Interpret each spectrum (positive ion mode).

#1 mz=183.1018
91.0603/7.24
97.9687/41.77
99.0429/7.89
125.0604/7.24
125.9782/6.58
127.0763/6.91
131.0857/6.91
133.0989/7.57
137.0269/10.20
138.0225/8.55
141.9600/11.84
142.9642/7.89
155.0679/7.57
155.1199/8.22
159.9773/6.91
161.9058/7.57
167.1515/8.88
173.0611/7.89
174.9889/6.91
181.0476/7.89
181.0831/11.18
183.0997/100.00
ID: Ion formula probably C10H15O3+. This scan alone may not settle the call. tR 1.5 min.

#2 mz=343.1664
99.0707/4.72
100.9536/5.58
105.0335/34.77 "C7H5O+"
135.1205/4.29
159.0272/4.08
160.8627/4.08
163.0757/100.00 "C10H11O2+"
164.0778/25.32
181.0531/4.72
181.0878/4.08
201.0473/4.29
269.0536/4.72
315.2347/4.29
323.2262/4.08
325.6770/4.72
332.2111/4.72
341.2664/4.08
ID: Ion formula probably C19H23N2O4+. This scan alone may not settle the call. tR 1.6 min.

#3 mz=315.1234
105.0324/21.46 "C7H5O+ benzoyl"
106.0362/3.13
139.1061/2.83
149.0594/100.00 "C9H9O2+ (piece *CCOC(=O)c1ccccc1)"
150.0620/18.48
152.0670/3.58
157.1397/3.73
185.0827/3.43
231.0723/3.43
243.1554/2.83
249.0284/3.13
257.2401/3.28
264.9826/2.83
267.0255/3.43
297.1352/2.98
299.0969/2.98
313.2010/2.53
ID: Likely Diethylene glycol dibenzoate, O=C(OCCOCCOC(=O)c1ccccc1)c1ccccc1 (C18H18O5, [M+H]+). tR 1.7 min.
Ranked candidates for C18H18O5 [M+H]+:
  Diethylene glycol dibenzoate, O=C(OCCOCCOC(=O)c1ccccc1)c1ccccc1 87%
  none of these 13%

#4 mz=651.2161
149.0614/6.43
233.1169/5.63 "C14H17O3+"
314.0743/8.31
321.1289/6.17
330.0221/6.43
335.1855/5.09 "C19H27O5+"
337.1042/100.00
338.1053/23.33
339.1031/14.21
360.0101/6.70
360.8859/5.09
365.1679/5.36 "C21H26NaO4+"
377.9629/5.90
455.3290/5.09
536.1949/5.09
540.4111/5.36
542.1829/5.09
553.1543/5.63
565.5541/5.36
594.3766/5.63
608.4432/5.09
610.4409/5.09
ID: Ion formula probably C36H36NaO10+. This scan alone may not settle the call. tR 1.7 min.

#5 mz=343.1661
105.0336/57.13 "C7H5O+"
110.0681/7.82
133.0874/14.62
139.9986/6.81
141.0568/8.84
153.0548/7.14 "C8H9O3+"
161.0619/7.82
163.0748/100.00 "C10H11O2+"
164.0766/17.35
181.0496/14.97 "C9H9O4+"
185.0869/10.88
186.0841/8.16
186.1282/7.82 "C13H16N+"
187.1114/7.82 "C13H15O+"
191.0648/6.81
236.1470/8.50
273.1782/7.48
275.0842/8.50
279.0722/7.14
300.0897/8.16
323.0735/10.55
327.1973/13.94
ID: Ion formula probably C19H23N2O4+. tR 2.2 min.

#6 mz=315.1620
105.0342/20.57 "C7H5O+"
107.0499/5.19 "C7H7O+"
146.0977/5.41
149.0602/100.00 "C9H9O2+"
150.0638/10.17
155.1046/11.25 "C9H15O2+"
177.1139/6.71
187.1114/5.41 "C13H15O+"
188.1012/5.19
195.0982/5.19 "C11H15O3+"
205.0854/5.63 "C12H13O3+"
245.0697/6.27
252.1535/5.41
257.1268/6.06
275.0478/6.71
281.0318/5.84
283.9525/5.41
296.1880/8.44
296.7032/5.41
299.1488/9.31
307.1754/12.77
308.1613/6.06
ID: Ion formula probably C19H23O4+. tR 2.9 min.

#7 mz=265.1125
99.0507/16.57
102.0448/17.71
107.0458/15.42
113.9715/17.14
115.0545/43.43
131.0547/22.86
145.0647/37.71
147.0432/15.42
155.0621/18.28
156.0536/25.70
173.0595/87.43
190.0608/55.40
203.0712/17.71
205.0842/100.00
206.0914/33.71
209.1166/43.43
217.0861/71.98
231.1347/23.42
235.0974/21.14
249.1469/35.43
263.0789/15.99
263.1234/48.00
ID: Reads as metal adduct ion. tR 3.0 min.

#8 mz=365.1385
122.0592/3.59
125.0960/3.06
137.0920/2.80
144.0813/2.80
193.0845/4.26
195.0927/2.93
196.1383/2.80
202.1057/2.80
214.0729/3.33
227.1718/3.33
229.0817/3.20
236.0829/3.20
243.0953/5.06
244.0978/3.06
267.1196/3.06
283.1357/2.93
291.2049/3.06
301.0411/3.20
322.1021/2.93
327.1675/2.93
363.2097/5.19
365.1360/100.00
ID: Ion formula probably C20H22NaO5+. This ion alone may not settle the call. tR 3.5 min.

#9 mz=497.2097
95.0494/8.60 "C6H7O+"
99.8577/10.03
103.0518/8.60
128.0598/8.96
165.1243/8.60 "C9H18NaO+"
205.1270/8.60
209.0727/9.32
227.1358/9.32
259.0950/57.71
260.0974/11.47
261.1103/100.00
273.1157/9.32
293.1249/9.68 "C12H21O8+"
317.1328/9.68
339.0951/9.32
355.1111/9.32 "C18H20NaO6+"
365.1434/9.32
402.3117/9.32
405.2401/8.60
437.1778/12.55
461.2906/10.03
494.3242/13.62
ID: Ion formula probably C26H34NaO8+. This scan alone may not settle the call. tR 4.2 min.

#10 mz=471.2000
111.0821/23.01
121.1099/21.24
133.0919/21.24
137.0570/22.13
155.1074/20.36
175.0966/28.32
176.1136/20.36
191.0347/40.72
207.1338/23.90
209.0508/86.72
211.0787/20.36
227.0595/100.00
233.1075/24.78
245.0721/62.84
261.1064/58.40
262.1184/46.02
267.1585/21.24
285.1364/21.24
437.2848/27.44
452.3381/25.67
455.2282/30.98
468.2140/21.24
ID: Ion formula probably C21H36KO9+. This ion alone may not settle the call. tR 4.3 min.

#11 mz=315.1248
90.9939/7.67
105.0330/33.23 "C7H5O+"
121.1055/8.95
136.1252/7.03
149.0598/100.00 "C9H9O2+"
150.0639/9.58
169.1185/6.07
175.1480/7.35
177.0859/6.71
193.1286/6.71
195.1037/7.35
217.0503/6.39 "C12H9O4+ (C6H10O lost)"
217.1997/7.67
229.0726/7.35
237.0950/7.67
272.1505/6.71
279.1949/8.62
280.2632/7.99
281.1718/12.78
297.1459/8.31
298.1639/7.03
313.2141/6.39
ID: Tentatively Diethylene glycol dibenzoate, O=C(OCCOCCOC(=O)c1ccccc1)c1ccccc1 (C18H18O5, [M+H]+). tR 4.8 min.
Ranked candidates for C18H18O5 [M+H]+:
  Diethylene glycol dibenzoate, O=C(OCCOCCOC(=O)c1ccccc1)c1ccccc1 62%
  none of these 38%

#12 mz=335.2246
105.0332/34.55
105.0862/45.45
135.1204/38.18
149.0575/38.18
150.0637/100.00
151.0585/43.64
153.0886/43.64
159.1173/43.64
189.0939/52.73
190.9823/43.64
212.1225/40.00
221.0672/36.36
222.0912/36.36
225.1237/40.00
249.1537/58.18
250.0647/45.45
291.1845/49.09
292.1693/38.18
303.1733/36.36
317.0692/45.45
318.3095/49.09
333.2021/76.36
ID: Ion formula probably C20H31O4+. This scan alone may not settle the call. Much of the strong signal is not assigned to this ion. tR 4.8 min.

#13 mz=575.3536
125.0962/9.65 "C8H13O+"
171.1022/9.19 "C9H15O3+"
227.1284/49.32 "C12H19O4+"
228.1298/14.39
229.1329/11.94
245.1385/18.23 "C12H21O5+"
261.1091/17.92
337.1059/40.89
365.1342/10.57
369.2276/35.38 "C20H33O6+"
370.2274/13.78
387.2365/100.00 "C20H35O7+"
388.2403/16.08
397.2218/9.65 "C21H33O7+"
399.2379/11.33 "C21H35O7+"
415.2326/50.68 "C21H35O8+"
416.2335/13.01
539.3174/44.87
540.3241/12.56
557.3314/41.04
558.3381/22.97
559.3359/11.33
ID: Ion formula probably C28H51N2O10+. The call may need more than this one scan. tR 5.1 min.

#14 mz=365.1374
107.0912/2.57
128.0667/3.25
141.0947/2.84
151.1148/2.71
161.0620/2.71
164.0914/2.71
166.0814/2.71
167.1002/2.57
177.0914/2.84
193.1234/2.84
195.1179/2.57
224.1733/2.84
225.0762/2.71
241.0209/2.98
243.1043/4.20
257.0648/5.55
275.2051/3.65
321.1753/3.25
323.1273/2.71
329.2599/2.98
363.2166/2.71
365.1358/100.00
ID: Ion formula probably C20H22NaO5+. This ion alone may not settle the call. tR 5.3 min.

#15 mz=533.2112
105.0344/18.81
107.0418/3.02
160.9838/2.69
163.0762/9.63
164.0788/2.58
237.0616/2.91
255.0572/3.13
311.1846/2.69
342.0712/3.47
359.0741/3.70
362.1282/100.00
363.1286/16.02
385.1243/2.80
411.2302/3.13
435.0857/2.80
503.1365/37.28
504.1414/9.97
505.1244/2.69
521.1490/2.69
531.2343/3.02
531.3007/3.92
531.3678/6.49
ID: Likely C#CCN(Cc1cc2c(=O)[nH]c(C)nc2cc1C)c1ccc(C(=O)NC(CCc2nn[nH]n2)C(=O)O)c(F)c1 (C26H25FN8O4, [M+H]+). Likely class: Benzene and substituted derivatives. tR 5.9 min.
Ranked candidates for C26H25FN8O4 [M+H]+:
  C#CCN(Cc1cc2c(=O)[nH]c(C)nc2cc1C)c1ccc(C(=O)NC(CCc2nn[nH]n2)C(=O)O)c(F)c1 77%
  none of these 23%

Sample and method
Organism or sample type: Homo sapiens
Instrument: maXis
Study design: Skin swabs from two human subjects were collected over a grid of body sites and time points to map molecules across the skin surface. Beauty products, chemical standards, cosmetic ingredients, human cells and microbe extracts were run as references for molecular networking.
Material: skin swab
Project: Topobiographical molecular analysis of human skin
